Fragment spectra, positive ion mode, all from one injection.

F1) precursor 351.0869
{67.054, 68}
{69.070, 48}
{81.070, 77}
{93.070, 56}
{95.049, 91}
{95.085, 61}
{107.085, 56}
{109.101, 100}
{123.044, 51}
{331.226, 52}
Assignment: Best ion formula, uncertain: C20H15O6+. This ion alone may not settle the call. Retention time: 316 s.

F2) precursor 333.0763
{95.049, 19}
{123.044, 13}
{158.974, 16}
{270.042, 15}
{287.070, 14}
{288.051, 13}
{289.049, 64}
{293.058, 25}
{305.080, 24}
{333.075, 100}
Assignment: Ion formula C20H13O5+; adduct and structure open. This scan alone may not settle the call. Retention time: 316 s.

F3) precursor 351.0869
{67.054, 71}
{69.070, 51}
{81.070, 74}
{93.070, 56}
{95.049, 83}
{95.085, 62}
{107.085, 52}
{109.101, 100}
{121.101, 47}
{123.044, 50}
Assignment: Best ion formula, uncertain: C20H15O6+. This ion alone may not settle the call. Retention time: 316 s.

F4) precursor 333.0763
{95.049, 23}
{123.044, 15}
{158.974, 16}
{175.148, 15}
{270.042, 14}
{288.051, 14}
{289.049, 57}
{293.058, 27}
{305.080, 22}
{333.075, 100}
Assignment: Ion formula C20H13O5+; adduct and structure open. This scan alone may not settle the call. Retention time: 316 s.

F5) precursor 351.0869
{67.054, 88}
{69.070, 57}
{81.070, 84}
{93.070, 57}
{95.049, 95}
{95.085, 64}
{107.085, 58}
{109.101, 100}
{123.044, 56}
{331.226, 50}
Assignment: Best ion formula, uncertain: C20H15O6+. This ion alone may not settle the call. Retention time: 316 s.

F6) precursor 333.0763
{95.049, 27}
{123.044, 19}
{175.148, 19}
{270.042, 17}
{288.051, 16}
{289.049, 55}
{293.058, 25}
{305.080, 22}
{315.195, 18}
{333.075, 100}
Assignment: Ion formula C20H13O5+; adduct and structure open. This scan alone may not settle the call. Retention time: 316 s.

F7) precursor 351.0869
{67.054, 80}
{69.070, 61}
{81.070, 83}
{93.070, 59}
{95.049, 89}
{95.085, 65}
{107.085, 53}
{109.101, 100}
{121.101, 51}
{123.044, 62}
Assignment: Best ion formula, uncertain: C20H15O6+. This ion alone may not settle the call. Retention time: 316 s.

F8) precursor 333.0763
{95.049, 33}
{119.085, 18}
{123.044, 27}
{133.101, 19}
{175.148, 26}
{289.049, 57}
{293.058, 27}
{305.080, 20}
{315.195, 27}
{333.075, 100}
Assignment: Ion formula C20H13O5+; adduct and structure open. This scan alone may not settle the call. Retention time: 316 s.

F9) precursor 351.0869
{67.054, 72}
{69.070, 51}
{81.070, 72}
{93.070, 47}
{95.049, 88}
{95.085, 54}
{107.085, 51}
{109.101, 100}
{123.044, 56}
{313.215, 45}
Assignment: Best ion formula, uncertain: C20H15O6+. This ion alone may not settle the call. Retention time: 317 s.

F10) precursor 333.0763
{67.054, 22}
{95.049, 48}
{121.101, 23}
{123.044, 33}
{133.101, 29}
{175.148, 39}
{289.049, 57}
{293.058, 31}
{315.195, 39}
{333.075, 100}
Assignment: Ion formula C20H13O5+; adduct and structure open. This scan alone may not settle the call. Retention time: 317 s.

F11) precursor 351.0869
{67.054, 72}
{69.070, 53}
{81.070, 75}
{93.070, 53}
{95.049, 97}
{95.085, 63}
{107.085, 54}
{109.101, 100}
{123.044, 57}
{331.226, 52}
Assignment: Best ion formula, uncertain: C20H15O6+. This ion alone may not settle the call. Retention time: 317 s.

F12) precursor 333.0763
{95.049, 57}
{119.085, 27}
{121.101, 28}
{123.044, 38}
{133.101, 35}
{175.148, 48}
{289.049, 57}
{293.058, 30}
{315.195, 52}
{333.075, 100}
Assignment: Ion formula C20H13O5+; adduct and structure open. This scan alone may not settle the call. Retention time: 317 s.

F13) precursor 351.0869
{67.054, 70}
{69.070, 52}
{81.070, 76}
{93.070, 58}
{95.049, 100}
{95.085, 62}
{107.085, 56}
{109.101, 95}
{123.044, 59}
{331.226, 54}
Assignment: Best ion formula, uncertain: C20H15O6+. This ion alone may not settle the call. Retention time: 317 s.

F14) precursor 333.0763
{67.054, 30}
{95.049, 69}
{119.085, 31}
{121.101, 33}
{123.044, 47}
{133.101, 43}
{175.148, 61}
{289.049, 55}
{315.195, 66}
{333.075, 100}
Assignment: Ion formula C20H13O5+; adduct and structure open. This scan alone may not settle the call. Retention time: 317 s.

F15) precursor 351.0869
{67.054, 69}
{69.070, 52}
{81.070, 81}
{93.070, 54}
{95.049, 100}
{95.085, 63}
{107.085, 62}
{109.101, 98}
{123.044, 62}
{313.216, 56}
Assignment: Best ion formula, uncertain: C20H15O6+. This ion alone may not settle the call. Retention time: 317 s.

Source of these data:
Instrument: Q Exactive
Run type: pooled QC
Method: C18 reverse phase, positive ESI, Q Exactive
Title: Chemical and Genetic Fungal Diversity
Tags: LCMS, ALTERNARIA
